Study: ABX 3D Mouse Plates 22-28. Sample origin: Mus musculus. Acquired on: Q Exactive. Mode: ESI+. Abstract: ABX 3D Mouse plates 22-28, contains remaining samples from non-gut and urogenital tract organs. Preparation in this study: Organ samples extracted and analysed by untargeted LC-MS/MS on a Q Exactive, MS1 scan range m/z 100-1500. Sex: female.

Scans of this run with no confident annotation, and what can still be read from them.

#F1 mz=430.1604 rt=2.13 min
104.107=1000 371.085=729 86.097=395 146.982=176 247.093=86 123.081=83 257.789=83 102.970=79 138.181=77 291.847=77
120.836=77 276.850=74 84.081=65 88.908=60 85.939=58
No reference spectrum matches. Formula candidates: C17H30NNaO8P+ (score 0.13, explains 63%). Low-mass fragments fit 123.081 C8H11O+, 104.107 C5H14NO+, 86.097 C5H12N+, 84.081 C5H10N+.

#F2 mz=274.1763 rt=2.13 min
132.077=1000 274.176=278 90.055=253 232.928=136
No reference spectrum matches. Formula candidates: C12H24N3O4+ (score 0.48, explains 66%). Low-mass fragments fit 90.055 C3H8NO2+.

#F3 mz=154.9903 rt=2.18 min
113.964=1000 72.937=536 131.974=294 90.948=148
Reads as inorganic or metal-containing ion. Estimated probability 0.80.

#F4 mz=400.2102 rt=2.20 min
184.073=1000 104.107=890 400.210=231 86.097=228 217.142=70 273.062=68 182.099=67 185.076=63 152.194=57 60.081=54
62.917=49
A weak lead: LPC 8:0;O, C16H34NO8P, [M+H]+. Estimated probability 0.61.
Peak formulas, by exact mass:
  400.210 precursor
  184.073 C5H15NO4P+
  104.107 C5H14NO+
  86.097 C5H12N+
  60.081 C3H10N+

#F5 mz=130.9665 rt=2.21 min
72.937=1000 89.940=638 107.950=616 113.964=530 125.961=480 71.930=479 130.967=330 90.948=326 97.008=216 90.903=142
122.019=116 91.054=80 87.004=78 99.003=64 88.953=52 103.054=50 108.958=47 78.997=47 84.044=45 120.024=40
Reads as inorganic or metal-containing ion. Estimated probability 0.80.

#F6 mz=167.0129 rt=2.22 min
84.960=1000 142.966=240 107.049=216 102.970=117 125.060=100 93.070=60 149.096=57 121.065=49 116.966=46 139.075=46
Reads as calcium adduct ion (CaC5H7N2O2+). This scan alone may not settle the call. Estimated probability 0.84.

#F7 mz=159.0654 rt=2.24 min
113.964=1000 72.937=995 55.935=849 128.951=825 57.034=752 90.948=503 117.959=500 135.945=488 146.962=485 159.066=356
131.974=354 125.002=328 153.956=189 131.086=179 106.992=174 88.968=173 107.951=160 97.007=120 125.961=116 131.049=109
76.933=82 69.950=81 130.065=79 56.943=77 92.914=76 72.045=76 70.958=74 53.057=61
Tentative composition C7H11O4+. This scan alone may not settle the call. Some main peaks are unassigned, so the spectrum may be mixed.

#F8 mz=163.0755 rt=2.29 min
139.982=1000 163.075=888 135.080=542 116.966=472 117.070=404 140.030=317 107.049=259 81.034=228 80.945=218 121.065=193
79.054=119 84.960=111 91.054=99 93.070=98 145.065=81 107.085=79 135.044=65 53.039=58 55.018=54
Composition C10H11O2+; not identified further.

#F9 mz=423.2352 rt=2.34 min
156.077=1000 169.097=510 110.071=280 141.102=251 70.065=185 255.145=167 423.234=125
Likely formula C19H30N6O5 ([M+H]+, ion C19H31N6O5+). Estimated probability 0.87.
Peak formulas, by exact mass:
  423.234 precursor
  255.145 C11H19N4O3+
  169.097 C8H13N2O2+
  156.077 C6H10N3O2+
  141.102 C7H13N2O+
  110.071 C5H8N3+
  70.065 C4H8N+
Ranked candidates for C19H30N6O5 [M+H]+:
  CC(NC(=O)C1CCCN1)C(=O)NC(C(=O)NC(Cc1cnc[nH]1)C(=O)O)C(C)C (in silico), p=0.13
  CC(N)C(=O)N1CCCC1C(=O)NC(C(=O)NC(Cc1cnc[nH]1)C(=O)O)C(C)C (in silico), p=0.08
  not listed, p=0.79

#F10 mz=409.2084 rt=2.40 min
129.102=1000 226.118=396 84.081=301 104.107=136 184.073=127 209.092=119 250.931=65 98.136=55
[M+H]+ of C19H28N4O6; a weak lead is Asp-Lys-Phe, NCCCCC(NC(=O)C(N)CC(=O)O)C(=O)NC(Cc1ccccc1)C(=O)O or something close to it. This scan alone may not settle the call. Estimated probability 0.54.
Peak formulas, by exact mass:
  226.118 C10H16N3O3+
  209.092 C10H13N2O3+
  184.073 C9H12O4+•
  129.102 C6H13N2O+
  104.107 C5H14NO+
  84.081 C5H10N+
Ranked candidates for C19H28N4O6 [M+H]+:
  Asp-Lys-Phe, NCCCCC(NC(=O)C(N)CC(=O)O)C(=O)NC(Cc1ccccc1)C(=O)O, p=0.54
  not listed, p=0.46

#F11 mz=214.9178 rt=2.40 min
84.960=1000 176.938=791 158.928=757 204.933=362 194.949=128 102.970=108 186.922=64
Reads as inorganic or metal-containing ion. Estimated probability 0.80.

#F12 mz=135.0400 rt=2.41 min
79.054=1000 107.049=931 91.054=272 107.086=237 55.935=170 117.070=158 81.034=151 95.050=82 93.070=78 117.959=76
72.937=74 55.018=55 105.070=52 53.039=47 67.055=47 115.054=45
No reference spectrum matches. No formula scored well. Low-mass fragments fit 81.034 C5H5O+, 79.054 C6H7+.

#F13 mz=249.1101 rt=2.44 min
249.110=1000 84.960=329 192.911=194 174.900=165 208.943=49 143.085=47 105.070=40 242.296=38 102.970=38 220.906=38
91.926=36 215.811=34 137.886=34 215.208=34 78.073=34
Reads as inorganic or metal-containing ion. Estimated probability 0.80.

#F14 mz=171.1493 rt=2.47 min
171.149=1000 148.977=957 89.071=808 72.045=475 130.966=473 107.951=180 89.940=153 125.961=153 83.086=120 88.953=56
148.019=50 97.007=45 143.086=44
Tentative composition C9H19N2O+.

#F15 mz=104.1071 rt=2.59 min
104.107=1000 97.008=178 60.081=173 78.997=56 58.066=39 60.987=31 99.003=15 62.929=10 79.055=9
Composition C5H14NO+; not identified further.
